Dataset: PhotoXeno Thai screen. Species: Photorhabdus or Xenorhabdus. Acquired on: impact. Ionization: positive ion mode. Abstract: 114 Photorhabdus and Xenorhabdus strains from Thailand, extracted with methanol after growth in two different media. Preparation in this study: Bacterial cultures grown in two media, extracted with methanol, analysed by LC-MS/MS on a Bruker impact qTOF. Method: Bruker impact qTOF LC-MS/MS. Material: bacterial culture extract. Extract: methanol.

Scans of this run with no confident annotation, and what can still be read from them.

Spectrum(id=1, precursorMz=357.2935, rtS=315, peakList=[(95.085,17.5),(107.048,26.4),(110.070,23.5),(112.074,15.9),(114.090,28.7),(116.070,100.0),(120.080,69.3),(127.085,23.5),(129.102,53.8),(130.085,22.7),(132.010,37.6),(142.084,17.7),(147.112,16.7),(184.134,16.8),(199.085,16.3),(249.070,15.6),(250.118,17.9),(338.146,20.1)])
By mass alone: 116.070 C5H10NO2+. No formula scored well. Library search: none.

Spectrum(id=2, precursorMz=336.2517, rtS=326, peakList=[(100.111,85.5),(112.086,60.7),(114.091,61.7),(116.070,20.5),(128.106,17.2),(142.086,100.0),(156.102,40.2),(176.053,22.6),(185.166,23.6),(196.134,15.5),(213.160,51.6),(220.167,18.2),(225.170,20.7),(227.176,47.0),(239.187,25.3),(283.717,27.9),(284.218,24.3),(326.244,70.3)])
Ion C20H34NO3+, likely [M+H]+ of C20H33NO3; structure open. Estimated probability 0.75.
Possible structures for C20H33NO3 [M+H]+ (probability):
- Oxeladin, CCN(CC)CCOCCOC(=O)C(CC)(CC)c1ccccc1 (0.25)
- CCCCCCCCCCCNC(Cc1ccc(O)cc1)C(=O)O (0.06)
- something else (0.69)

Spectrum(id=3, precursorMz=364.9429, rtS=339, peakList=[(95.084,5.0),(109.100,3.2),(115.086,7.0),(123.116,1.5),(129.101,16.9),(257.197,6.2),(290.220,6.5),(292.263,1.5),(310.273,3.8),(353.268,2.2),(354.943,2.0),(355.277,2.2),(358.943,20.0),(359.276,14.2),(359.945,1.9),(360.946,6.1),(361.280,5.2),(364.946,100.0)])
By mass alone: 115.086 C5H11N2O+. No formula scored well. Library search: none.

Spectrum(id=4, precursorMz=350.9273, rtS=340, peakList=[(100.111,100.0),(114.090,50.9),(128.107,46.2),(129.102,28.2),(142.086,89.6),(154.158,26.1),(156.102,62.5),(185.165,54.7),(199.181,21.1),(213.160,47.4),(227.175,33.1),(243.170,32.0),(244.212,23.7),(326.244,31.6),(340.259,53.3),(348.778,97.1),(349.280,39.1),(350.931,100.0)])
By mass alone: 100.111 C6H14N+. No formula scored well. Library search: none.

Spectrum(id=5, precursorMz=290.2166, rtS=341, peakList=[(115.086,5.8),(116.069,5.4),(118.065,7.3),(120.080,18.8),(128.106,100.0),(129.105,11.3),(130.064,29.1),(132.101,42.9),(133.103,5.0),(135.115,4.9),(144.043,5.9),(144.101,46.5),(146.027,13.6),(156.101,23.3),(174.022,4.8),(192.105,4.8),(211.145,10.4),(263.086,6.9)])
By mass alone: 116.069 C5H10NO2+, 115.086 C5H11N2O+. No formula scored well. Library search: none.

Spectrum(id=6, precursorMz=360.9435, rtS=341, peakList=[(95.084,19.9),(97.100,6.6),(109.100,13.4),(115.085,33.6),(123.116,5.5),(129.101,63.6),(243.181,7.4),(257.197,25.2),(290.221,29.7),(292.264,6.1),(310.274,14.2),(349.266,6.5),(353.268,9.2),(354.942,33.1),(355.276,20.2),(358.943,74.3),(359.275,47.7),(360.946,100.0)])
By mass alone: 115.085 C5H11N2O+, 97.100 C7H13+. No formula scored well. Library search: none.

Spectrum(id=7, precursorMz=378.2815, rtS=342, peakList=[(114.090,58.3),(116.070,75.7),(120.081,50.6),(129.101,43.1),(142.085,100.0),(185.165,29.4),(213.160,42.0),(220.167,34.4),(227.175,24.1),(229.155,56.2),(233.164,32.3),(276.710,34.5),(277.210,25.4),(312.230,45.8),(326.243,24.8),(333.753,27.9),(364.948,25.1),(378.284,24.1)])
By mass alone: 116.070 C5H10NO2+. Ranked ion formulas (unconfirmed): C19H40NO6+ (score 0.18, explains 53%). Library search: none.

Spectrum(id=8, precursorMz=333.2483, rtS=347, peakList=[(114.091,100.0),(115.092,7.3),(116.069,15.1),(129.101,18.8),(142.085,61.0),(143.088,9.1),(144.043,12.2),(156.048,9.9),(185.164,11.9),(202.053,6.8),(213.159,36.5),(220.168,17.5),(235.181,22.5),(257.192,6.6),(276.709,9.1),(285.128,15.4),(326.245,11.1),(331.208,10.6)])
By mass alone: 116.069 C5H10NO2+. Ranked ion formulas (unconfirmed): C15H33N4O4+ (score 0.17, explains 60%). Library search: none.

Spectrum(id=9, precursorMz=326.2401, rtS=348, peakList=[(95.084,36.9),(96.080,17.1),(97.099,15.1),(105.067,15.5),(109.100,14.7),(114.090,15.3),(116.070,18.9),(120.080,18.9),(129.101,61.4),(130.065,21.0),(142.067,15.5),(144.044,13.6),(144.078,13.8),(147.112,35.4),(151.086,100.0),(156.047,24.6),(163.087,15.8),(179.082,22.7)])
By mass alone: 116.070 C5H10NO2+, 97.099 C7H13+. Ranked ion formulas (unconfirmed): C17H32N3O3+ (score 0.09, explains 86%). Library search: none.

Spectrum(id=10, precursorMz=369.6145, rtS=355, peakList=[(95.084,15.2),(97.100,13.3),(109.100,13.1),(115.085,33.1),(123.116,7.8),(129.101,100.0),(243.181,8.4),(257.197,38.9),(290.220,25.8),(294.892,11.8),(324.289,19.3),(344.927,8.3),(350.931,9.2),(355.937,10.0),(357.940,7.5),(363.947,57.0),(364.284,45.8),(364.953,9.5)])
By mass alone: 115.085 C5H11N2O+, 97.100 C7H13+. No formula scored well. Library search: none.

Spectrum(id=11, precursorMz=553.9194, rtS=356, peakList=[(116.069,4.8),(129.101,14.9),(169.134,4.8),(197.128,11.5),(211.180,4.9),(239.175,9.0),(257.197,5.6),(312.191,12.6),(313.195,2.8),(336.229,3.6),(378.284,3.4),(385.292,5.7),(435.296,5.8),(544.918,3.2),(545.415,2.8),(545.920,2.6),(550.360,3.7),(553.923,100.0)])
By mass alone: 116.069 C5H10NO2+. No formula scored well. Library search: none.

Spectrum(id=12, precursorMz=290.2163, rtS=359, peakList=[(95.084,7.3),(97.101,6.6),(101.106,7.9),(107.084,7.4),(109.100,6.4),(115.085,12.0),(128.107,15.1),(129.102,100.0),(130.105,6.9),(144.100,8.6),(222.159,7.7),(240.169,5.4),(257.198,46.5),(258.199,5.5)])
By mass alone: 115.085 C5H11N2O+, 101.106 C5H13N2+, 97.101 C7H13+. No formula scored well. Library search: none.

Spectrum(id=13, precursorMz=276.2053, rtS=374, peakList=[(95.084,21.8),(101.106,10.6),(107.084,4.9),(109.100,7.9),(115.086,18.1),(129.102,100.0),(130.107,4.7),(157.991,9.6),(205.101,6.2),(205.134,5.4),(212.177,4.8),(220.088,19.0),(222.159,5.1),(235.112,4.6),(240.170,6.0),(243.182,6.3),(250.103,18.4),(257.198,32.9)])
By mass alone: 115.086 C5H11N2O+, 101.106 C5H13N2+. No formula scored well. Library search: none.

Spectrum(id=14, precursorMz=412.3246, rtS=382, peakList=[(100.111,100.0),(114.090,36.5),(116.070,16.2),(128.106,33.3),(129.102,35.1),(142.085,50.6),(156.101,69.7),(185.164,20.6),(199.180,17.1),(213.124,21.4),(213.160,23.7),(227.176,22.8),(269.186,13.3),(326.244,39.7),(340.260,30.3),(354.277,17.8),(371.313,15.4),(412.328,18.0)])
By mass alone: 116.070 C5H10NO2+, 100.111 C6H14N+. No formula scored well. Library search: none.

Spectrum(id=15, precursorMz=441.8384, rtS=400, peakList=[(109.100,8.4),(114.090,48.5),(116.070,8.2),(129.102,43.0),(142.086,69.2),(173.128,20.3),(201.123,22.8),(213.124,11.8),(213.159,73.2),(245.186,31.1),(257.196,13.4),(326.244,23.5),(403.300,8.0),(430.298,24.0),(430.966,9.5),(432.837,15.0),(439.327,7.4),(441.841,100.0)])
By mass alone: 116.070 C5H10NO2+. No formula scored well. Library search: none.

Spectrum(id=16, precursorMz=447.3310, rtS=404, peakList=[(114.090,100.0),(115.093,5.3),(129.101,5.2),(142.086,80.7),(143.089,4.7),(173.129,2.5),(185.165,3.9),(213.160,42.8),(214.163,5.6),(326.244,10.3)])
Ion C25H43N4O3+, likely [M+H]+ of C25H42N4O3; structure open. This scan alone may not settle the call. Estimated probability 0.82.
Possible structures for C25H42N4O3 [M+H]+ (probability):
- CNC(C(=O)NC(C(=O)N(C)C(C(=O)NCCc1ccccc1)C(C)C)C(C)C)C(C)C (0.36)
- CC(C)C(N)C(=O)N(C)C(C(=O)N(C)C(C(=O)NCCc1ccccc1)C(C)C)C(C)C (in silico) (0.04)
- something else (0.60)

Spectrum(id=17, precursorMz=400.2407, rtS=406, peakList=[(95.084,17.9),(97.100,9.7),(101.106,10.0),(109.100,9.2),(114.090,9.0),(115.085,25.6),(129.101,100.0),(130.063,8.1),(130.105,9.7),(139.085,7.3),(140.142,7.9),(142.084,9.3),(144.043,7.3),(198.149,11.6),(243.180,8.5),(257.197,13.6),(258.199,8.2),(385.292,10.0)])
By mass alone: 140.142 C9H18N+, 115.085 C5H11N2O+, 101.106 C5H13N2+, 97.100 C7H13+. No formula scored well. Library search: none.

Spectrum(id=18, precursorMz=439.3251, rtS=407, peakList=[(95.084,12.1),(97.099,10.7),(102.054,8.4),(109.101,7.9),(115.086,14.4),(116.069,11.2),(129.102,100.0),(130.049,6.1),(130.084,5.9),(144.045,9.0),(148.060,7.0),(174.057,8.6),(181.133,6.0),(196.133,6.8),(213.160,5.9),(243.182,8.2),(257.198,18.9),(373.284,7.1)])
Tentative composition C23H43N4O4+. This ion alone may not settle the call. Estimated probability 0.59.

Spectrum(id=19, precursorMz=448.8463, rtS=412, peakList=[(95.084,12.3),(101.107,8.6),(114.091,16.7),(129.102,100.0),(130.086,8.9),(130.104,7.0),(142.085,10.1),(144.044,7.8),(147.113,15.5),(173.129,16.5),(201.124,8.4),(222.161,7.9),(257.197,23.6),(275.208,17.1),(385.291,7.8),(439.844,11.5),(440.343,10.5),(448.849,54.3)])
By mass alone: 101.107 C5H13N2+. No formula scored well. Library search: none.

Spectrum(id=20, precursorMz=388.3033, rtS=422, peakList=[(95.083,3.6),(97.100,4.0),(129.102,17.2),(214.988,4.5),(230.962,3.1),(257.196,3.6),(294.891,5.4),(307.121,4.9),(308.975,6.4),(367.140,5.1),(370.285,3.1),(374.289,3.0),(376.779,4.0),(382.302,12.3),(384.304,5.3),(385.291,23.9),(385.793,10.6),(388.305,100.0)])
By mass alone: 97.100 C7H13+. No formula scored well. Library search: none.

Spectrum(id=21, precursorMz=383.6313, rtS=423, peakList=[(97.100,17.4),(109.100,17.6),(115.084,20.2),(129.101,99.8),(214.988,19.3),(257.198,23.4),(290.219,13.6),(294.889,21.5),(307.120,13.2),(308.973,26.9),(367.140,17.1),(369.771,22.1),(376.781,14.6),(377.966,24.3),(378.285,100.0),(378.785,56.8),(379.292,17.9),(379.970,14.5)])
By mass alone: 115.084 C5H11N2O+, 97.100 C7H13+. No formula scored well. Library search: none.

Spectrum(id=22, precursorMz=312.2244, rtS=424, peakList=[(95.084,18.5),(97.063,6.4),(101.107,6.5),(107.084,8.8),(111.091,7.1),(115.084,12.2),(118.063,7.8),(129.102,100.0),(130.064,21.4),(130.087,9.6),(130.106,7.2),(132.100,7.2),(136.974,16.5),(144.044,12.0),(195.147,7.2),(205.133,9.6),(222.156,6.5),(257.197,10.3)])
By mass alone: 101.107 C5H13N2+. No formula scored well. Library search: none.

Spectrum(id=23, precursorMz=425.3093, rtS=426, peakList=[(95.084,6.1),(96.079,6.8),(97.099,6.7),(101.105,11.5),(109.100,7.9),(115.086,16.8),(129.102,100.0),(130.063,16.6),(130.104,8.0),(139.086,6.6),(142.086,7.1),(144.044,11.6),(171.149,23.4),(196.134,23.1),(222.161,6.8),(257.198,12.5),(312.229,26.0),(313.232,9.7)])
By mass alone: 115.086 C5H11N2O+, 101.105 C5H13N2+, 97.099 C7H13+. Ranked ion formulas (unconfirmed): C22H41N4O4+ (score 0.09, explains 93%). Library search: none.

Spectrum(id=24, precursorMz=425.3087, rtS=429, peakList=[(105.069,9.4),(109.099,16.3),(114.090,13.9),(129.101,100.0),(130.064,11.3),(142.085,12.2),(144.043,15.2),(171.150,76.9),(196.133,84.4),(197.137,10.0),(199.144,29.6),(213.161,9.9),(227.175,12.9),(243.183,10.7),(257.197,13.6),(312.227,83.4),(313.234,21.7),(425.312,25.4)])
Ranked ion formulas (unconfirmed): C22H41N4O4+ (score 0.13, explains 100%). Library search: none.

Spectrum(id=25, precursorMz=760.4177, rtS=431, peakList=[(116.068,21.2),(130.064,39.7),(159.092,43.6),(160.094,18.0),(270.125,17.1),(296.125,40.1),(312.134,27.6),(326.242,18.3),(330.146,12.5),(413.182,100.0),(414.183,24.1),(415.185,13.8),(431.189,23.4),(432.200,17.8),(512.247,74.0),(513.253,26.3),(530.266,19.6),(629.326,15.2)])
Ion C37H58N7O10+, likely [M+H]+ of C37H57N7O10; structure open. Estimated probability 0.79.
